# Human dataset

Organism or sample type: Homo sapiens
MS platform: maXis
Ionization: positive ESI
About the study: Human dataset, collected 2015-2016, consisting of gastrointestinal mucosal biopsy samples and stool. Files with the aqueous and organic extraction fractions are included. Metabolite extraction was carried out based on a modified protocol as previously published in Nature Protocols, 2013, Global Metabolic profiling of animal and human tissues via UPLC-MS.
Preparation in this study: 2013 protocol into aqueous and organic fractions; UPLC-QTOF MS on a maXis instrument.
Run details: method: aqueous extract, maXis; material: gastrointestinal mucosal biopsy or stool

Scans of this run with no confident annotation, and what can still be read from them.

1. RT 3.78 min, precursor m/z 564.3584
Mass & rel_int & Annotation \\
89.060 & 3 &  \\
110.071 & 3 &  \\
117.093 & 3 &  \\
120.078 & 3 &  \\
129.101 & 6 &  \\
131.069 & 5 & C6H11O3+ \\
132.083 & 3 &  \\
133.086 & 100 & C6H13O3+ from *CCOCCOCCO \\
134.089 & 9 &  \\
135.090 & 2 &  \\
136.073 & 6 &  \\
152.052 & 3 &  \\
155.082 & 3 &  \\
159.094 & 4 &  \\
171.113 & 3 &  \\
175.095 & 8 & C8H15O4+ \\
177.111 & 60 & C8H17O4+ from *CCOCCOCCOCCO \\
178.115 & 6 &  \\
185.097 & 3 &  \\
221.137 & 11 & C10H21O5+ from *CCOCCOCCOCCOCCO \\
222.136 & 3 &  \\
223.151 & 2 &  \\
233.126 & 3 &  \\
239.152 & 4 &  \\
256.147 & 3 &  \\
265.166 & 8 & C12H25O6+ from *CCOCCOCCOCCOCCOCCO \\
266.169 & 3 &  \\
284.138 & 3 &  \\
307.150 & 3 &  \\
309.191 & 4 &  \\
371.226 & 5 & C16H35O9+ from *OCCOCCOCCOCCOCCOCCOCCOCCO \\
459.270 & 4 &  \\
547.331 & 23 & C24H51O13+ loss of NH3 \\
548.338 & 8 &  \\
549.340 & 3 &  \\
564.359 & 4 & precursor \\
Assignment: [M+NH4]+ of C24H50O13, probably dodecaethylene glycol, OCCOCCOCCOCCOCCOCCOCCOCCOCCOCCOCCOCCO. Likely class: Organooxygen compounds.
Possible structures for C24H50O13 [M+NH4]+ (probability): dodecaethylene glycol, OCCOCCOCCOCCOCCOCCOCCOCCOCCOCCOCCOCCO, p=0.79 | not listed, p=0.21

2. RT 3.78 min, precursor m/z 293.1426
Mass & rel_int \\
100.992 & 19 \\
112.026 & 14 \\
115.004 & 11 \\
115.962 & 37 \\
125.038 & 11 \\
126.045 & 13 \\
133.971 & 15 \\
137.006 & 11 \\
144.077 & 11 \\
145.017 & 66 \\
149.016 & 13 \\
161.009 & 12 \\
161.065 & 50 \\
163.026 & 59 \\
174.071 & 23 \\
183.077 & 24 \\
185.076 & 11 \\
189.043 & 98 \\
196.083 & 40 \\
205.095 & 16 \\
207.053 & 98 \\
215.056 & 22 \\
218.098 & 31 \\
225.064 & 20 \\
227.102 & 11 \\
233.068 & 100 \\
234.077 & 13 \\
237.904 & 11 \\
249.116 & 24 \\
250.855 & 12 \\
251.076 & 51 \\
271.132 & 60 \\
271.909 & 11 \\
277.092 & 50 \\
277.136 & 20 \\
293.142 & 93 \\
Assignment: Probably not a sample metabolite as such: calcium adduct ion, CaC15H25O3+.

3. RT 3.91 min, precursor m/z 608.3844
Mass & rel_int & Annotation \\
105.054 & 5 & C4H9O3+ \\
120.079 & 6 &  \\
129.101 & 13 &  \\
131.069 & 10 & C6H11O3+ \\
133.085 & 100 & C6H13O3+ \\
133.119 & 7 &  \\
134.092 & 8 &  \\
169.074 & 4 &  \\
173.126 & 6 &  \\
175.095 & 11 & C8H15O4+ \\
177.112 & 86 & C8H17O4+ \\
178.116 & 15 &  \\
179.117 & 8 &  \\
187.090 & 4 &  \\
199.105 & 8 &  \\
219.117 & 4 & C17H15+ \\
221.137 & 21 & C10H21O5+ \\
223.103 & 5 &  \\
227.101 & 6 &  \\
259.088 & 6 &  \\
265.164 & 8 & C12H25O6+ \\
266.165 & 5 &  \\
275.138 & 5 &  \\
329.183 & 4 &  \\
345.815 & 5 &  \\
371.234 & 5 &  \\
376.158 & 6 &  \\
386.213 & 5 &  \\
415.257 & 7 &  \\
513.200 & 5 &  \\
520.249 & 4 &  \\
547.323 & 5 &  \\
571.378 & 5 &  \\
590.764 & 5 &  \\
591.357 & 34 & C26H55O14+ loss of NH3 \\
592.363 & 13 &  \\
Assignment: Tentatively HO-PEG13-OH, OCCOCCOCCOCCOCCOCCOCCOCCOCCOCCOCCOCCOCCO (C26H54O14, [M+NH4]+). Likely class: Organooxygen compounds.
Possible structures for C26H54O14 [M+NH4]+ (probability): HO-PEG13-OH, OCCOCCOCCOCCOCCOCCOCCOCCOCCOCCOCCOCCOCCO, p=0.70 | not listed, p=0.30

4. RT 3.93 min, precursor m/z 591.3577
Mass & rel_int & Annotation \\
89.060 & 9 & C4H9O2+ from *CCOCCO \\
104.059 & 4 &  \\
110.068 & 13 &  \\
117.094 & 7 &  \\
120.078 & 7 &  \\
127.092 & 4 &  \\
131.072 & 8 &  \\
132.076 & 4 &  \\
133.085 & 100 & C6H13O3+ from *CCOCCOCCO \\
134.090 & 8 &  \\
136.075 & 13 &  \\
146.098 & 5 &  \\
152.058 & 7 &  \\
167.118 & 5 &  \\
171.075 & 6 &  \\
172.112 & 5 &  \\
175.094 & 8 &  \\
177.112 & 61 & C8H17O4+ from *CCOCCOCCOCCO \\
178.117 & 9 &  \\
197.127 & 7 &  \\
211.151 & 5 &  \\
214.929 & 5 &  \\
219.124 & 7 &  \\
221.137 & 18 & C10H21O5+ from *CCOCCOCCOCCOCCO \\
265.163 & 9 & C12H25O6+ from *CCOCCOCCOCCOCCOCCO \\
280.112 & 5 &  \\
298.170 & 4 &  \\
300.839 & 5 &  \\
317.849 & 5 &  \\
329.143 & 5 & C12H25O10+ \\
384.691 & 6 &  \\
435.706 & 5 &  \\
460.193 & 6 &  \\
510.915 & 6 &  \\
523.254 & 4 &  \\
591.364 & 5 &  \\
Assignment: [M+H]+ of C26H54O14, probably HO-PEG13-OH, OCCOCCOCCOCCOCCOCCOCCOCCOCCOCCOCCOCCOCCO. A better scan would help confirm this.
Possible structures for C26H54O14 [M+H]+ (probability): HO-PEG13-OH, OCCOCCOCCOCCOCCOCCOCCOCCOCCOCCOCCOCCOCCO, p=0.79 | not listed, p=0.21

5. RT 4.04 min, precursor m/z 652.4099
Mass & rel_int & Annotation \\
104.053 & 7 &  \\
129.101 & 10 &  \\
131.071 & 14 & C6H11O3+ \\
133.086 & 100 & C6H13O3+ \\
134.087 & 11 &  \\
136.075 & 17 &  \\
155.041 & 8 &  \\
168.127 & 9 &  \\
169.059 & 7 &  \\
169.144 & 7 &  \\
171.116 & 10 & C13H15+ \\
175.097 & 20 & C8H15O4+ \\
177.111 & 89 & C8H17O4+ \\
178.116 & 11 &  \\
221.138 & 19 & C10H21O5+ \\
226.127 & 7 & C8H20NO6+ \\
227.900 & 7 &  \\
265.167 & 17 &  \\
270.101 & 7 &  \\
283.178 & 8 &  \\
295.173 & 7 & C13H27O7+ \\
309.195 & 7 &  \\
309.226 & 7 & C15H33O6+ \\
316.699 & 7 &  \\
334.113 & 8 & C13H20NO9+ \\
353.212 & 13 & C23H29O3+ \\
368.823 & 7 &  \\
371.222 & 7 &  \\
375.198 & 8 &  \\
385.190 & 10 &  \\
391.127 & 7 &  \\
412.298 & 8 &  \\
468.290 & 7 &  \\
608.378 & 7 &  \\
635.383 & 41 & C28H59O15+ loss of NH3 \\
652.413 & 18 & precursor \\
Assignment: Tentatively HO-PEG14-OH, OCCOCCOCCOCCOCCOCCOCCOCCOCCOCCOCCOCCOCCOCCO (C28H58O15, [M+NH4]+). Likely class: Organooxygen compounds.
Possible structures for C28H58O15 [M+NH4]+ (probability): HO-PEG14-OH, OCCOCCOCCOCCOCCOCCOCCOCCOCCOCCOCCOCCOCCOCCO, p=0.55 | CCOC(O)COCCOCCOCCOCCOCCOCCOCCOCCOCCOCCOCCOCCO, p=0.03 | not listed, p=0.42

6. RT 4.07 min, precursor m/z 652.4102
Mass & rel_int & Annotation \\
90.063 & 4 &  \\
91.064 & 5 &  \\
102.050 & 6 &  \\
110.072 & 7 &  \\
129.099 & 10 &  \\
133.085 & 100 & C6H13O3+ \\
134.090 & 14 &  \\
135.093 & 7 &  \\
136.073 & 13 &  \\
152.056 & 7 & C4H10NO5+ \\
159.073 & 6 &  \\
175.095 & 8 & C8H15O4+ \\
177.112 & 58 & C8H17O4+ \\
177.138 & 10 &  \\
199.107 & 6 &  \\
215.099 & 5 &  \\
221.137 & 24 & C10H21O5+ \\
223.145 & 5 &  \\
237.126 & 7 & C17H17O+ \\
265.167 & 11 &  \\
309.187 & 7 &  \\
339.174 & 7 & C25H23O+ \\
353.212 & 7 & C23H29O3+ \\
370.164 & 5 &  \\
385.214 & 7 &  \\
398.243 & 6 &  \\
422.048 & 5 &  \\
500.660 & 5 &  \\
520.276 & 5 &  \\
542.303 & 5 &  \\
575.920 & 5 &  \\
591.351 & 6 &  \\
635.382 & 22 & C28H59O15+ loss of NH3 \\
636.383 & 8 &  \\
637.395 & 5 &  \\
652.405 & 16 & precursor \\
Assignment: Tentatively HO-PEG14-OH, OCCOCCOCCOCCOCCOCCOCCOCCOCCOCCOCCOCCOCCOCCO (C28H58O15, [M+NH4]+). Likely class: Organooxygen compounds.
Possible structures for C28H58O15 [M+NH4]+ (probability): HO-PEG14-OH, OCCOCCOCCOCCOCCOCCOCCOCCOCCOCCOCCOCCOCCOCCO, p=0.55 | not listed, p=0.45

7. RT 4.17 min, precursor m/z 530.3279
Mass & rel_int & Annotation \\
110.070 & 7 & C5H8N3+ \\
112.087 & 5 & C5H10N3+ \\
115.085 & 11 & C5H11N2O+ \\
116.069 & 3 &  \\
129.102 & 6 & C6H13N2O+ \\
130.067 & 4 &  \\
155.118 & 3 &  \\
157.108 & 4 & C6H13N4O+ \\
169.131 & 3 &  \\
173.126 & 5 &  \\
175.120 & 10 &  \\
183.147 & 3 &  \\
197.128 & 7 & C10H17N2O2+ \\
201.125 & 3 &  \\
225.122 & 19 & C11H17N2O3+ \\
226.129 & 4 &  \\
228.169 & 6 & C11H22N3O2+ \\
229.156 & 14 &  \\
230.159 & 3 &  \\
237.126 & 3 &  \\
243.133 & 5 &  \\
246.183 & 3 &  \\
253.164 & 20 &  \\
270.190 & 3 &  \\
271.177 & 28 & C12H23N4O3+ \\
272.175 & 4 & C16H22N3O+ \\
371.236 & 4 &  \\
381.219 & 3 &  \\
384.257 & 6 &  \\
399.232 & 18 & C17H31N6O5+ \\
400.234 & 4 &  \\
417.244 & 81 & C17H33N6O6+ \\
418.247 & 12 &  \\
419.246 & 4 &  \\
513.320 & 6 &  \\
530.328 & 100 & precursor \\
Assignment: Likely formula C23H43N7O7 ([M+H]+, ion C23H44N7O7+).

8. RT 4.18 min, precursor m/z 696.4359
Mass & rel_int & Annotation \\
110.070 & 11 &  \\
120.081 & 12 &  \\
128.940 & 8 &  \\
129.103 & 12 &  \\
131.072 & 10 &  \\
133.085 & 100 & C6H13O3+ from *CCOCCOCCO \\
173.130 & 7 &  \\
175.098 & 11 &  \\
177.112 & 36 & C8H17O4+ from *CCOCCOCCOCCO \\
178.114 & 10 &  \\
183.146 & 8 &  \\
211.143 & 28 &  \\
221.137 & 18 & C10H21O5+ from *CCOCCOCCOCCOCCO \\
227.101 & 9 &  \\
256.129 & 14 &  \\
257.105 & 8 &  \\
276.132 & 8 &  \\
282.214 & 16 &  \\
310.213 & 22 &  \\
311.210 & 13 &  \\
323.123 & 8 &  \\
341.137 & 8 & C20H21O5+ \\
397.240 & 9 &  \\
425.273 & 17 &  \\
428.307 & 7 &  \\
441.274 & 8 &  \\
466.263 & 12 &  \\
467.263 & 12 &  \\
484.277 & 10 &  \\
565.326 & 27 &  \\
583.339 & 13 &  \\
596.294 & 10 &  \\
622.027 & 10 &  \\
679.405 & 15 & C30H63O16+ loss of NH3 \\
680.408 & 12 & C29H62NO16+ loss of CH4 \\
696.441 & 21 & precursor \\
Assignment: [M+NH4]+ of C30H62O16, probably HO-PEG15-OH, OCCOCCOCCOCCOCCOCCOCCOCCOCCOCCOCCOCCOCCOCCOCCO. A better scan would help confirm this.
Possible structures for C30H62O16 [M+NH4]+ (probability): HO-PEG15-OH, OCCOCCOCCOCCOCCOCCOCCOCCOCCOCCOCCOCCOCCOCCOCCO, p=0.77 | not listed, p=0.23

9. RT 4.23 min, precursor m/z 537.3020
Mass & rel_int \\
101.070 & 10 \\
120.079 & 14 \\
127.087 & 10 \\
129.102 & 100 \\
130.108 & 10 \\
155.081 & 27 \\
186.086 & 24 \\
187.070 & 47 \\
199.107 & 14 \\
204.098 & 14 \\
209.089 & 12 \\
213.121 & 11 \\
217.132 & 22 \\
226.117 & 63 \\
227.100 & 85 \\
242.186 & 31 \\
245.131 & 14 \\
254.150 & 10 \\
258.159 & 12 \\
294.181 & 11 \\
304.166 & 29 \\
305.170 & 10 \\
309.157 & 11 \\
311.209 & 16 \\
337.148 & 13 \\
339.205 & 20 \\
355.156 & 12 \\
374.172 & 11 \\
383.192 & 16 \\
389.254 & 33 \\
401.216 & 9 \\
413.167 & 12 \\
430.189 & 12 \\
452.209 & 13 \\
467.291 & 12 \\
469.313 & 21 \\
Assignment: By mass alone: 127.087 C6H11N2O+, 101.070 C4H9N2O+.

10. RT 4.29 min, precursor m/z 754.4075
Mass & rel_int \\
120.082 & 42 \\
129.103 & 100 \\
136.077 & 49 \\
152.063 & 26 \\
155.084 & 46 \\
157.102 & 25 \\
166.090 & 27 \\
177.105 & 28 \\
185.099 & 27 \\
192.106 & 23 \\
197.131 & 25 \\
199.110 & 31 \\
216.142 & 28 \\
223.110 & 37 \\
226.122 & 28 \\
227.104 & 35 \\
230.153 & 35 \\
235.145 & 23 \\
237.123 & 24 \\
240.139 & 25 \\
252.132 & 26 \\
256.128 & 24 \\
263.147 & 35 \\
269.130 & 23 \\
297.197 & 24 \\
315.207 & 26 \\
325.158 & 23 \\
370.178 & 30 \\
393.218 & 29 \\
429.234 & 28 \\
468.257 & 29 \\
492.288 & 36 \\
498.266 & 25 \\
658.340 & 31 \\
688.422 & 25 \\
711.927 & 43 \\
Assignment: By mass alone: 157.102 C12H13+, 129.103 C6H13N2O+.

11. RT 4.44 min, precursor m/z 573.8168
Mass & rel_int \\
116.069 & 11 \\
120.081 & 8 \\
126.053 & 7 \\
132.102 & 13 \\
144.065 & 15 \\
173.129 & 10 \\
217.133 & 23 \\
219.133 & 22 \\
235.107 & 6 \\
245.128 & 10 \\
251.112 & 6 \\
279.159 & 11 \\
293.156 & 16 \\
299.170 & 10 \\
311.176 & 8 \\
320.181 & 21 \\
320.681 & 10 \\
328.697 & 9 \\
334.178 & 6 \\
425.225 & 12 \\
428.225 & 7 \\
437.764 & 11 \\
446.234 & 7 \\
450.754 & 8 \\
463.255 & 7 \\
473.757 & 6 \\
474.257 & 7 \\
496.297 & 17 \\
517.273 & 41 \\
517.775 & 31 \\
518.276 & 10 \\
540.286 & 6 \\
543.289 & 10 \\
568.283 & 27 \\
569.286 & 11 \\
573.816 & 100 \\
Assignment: By mass alone: 144.065 C6H10NO3+, 120.081 C8H10N+, 116.069 C5H10NO2+. Commonly read as 120.081 (phenylalanine immonium), though other structures fit.

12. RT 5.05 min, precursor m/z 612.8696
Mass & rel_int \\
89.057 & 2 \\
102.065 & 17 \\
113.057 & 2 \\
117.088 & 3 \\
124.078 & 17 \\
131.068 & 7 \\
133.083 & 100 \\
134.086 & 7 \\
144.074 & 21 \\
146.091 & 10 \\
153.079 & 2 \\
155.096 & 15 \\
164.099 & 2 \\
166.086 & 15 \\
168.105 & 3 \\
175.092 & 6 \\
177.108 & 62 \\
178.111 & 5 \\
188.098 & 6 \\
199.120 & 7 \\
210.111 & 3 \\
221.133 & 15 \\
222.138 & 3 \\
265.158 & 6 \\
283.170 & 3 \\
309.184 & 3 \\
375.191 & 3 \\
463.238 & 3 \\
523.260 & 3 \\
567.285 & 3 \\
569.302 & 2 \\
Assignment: By mass alone: 146.091 C5H12N3O2+, 102.065 C3H8N3O+.

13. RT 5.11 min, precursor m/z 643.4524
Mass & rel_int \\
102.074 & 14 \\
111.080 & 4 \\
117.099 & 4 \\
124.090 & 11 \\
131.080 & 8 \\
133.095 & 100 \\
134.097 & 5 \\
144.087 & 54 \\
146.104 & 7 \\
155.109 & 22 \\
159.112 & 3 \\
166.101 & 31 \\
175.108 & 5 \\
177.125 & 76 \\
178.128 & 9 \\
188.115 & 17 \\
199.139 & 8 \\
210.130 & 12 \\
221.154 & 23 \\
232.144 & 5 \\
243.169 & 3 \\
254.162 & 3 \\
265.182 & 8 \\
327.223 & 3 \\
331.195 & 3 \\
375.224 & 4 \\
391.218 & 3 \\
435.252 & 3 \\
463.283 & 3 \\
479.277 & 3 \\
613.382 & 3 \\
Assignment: By mass alone: 133.095 C5H13N2O2+, 131.080 C5H11N2O2+.

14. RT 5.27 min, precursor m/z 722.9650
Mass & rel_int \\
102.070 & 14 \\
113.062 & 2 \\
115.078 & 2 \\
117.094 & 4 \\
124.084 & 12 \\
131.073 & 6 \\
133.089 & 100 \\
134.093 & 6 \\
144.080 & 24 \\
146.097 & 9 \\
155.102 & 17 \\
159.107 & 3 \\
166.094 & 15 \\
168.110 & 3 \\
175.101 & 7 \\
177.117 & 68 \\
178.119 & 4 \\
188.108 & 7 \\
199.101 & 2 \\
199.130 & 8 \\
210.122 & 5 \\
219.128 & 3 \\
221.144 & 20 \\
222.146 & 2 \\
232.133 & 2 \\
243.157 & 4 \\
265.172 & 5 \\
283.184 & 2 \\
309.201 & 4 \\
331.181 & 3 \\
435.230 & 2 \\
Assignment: By mass alone: 146.097 C10H12N+, 144.080 C10H10N+.

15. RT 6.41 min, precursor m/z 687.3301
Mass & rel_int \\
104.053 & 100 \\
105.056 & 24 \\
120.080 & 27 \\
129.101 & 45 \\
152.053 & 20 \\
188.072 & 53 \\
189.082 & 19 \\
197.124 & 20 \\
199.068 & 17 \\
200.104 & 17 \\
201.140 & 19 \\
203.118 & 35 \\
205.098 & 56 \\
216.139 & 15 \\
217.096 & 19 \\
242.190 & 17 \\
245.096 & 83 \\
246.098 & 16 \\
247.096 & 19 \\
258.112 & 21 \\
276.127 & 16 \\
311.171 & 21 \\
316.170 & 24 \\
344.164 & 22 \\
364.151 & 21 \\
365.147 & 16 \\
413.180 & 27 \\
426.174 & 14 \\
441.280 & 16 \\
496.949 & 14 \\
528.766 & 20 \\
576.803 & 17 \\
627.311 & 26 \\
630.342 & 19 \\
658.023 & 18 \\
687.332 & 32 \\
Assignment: Losses from the precursor: C2H4O2 to 627.311. By mass alone: 120.080 C8H10N+. Commonly read as 120.080 (phenylalanine immonium), though other structures fit.

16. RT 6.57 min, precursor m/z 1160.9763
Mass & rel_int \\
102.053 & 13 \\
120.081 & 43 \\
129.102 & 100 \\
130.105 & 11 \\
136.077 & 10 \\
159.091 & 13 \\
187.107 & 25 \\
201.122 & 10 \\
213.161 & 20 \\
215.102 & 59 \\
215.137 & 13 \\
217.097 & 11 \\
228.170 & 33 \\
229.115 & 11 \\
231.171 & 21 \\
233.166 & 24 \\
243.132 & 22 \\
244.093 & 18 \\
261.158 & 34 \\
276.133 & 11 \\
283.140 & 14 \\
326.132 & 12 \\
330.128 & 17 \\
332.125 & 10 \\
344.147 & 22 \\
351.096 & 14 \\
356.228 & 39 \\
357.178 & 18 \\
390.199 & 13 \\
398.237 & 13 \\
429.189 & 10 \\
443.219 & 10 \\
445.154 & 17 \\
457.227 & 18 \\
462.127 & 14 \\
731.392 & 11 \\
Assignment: By mass alone: 120.081 C8H10N+, 102.053 C4H8NO2+. Commonly read as 120.081 (phenylalanine immonium), though other structures fit.
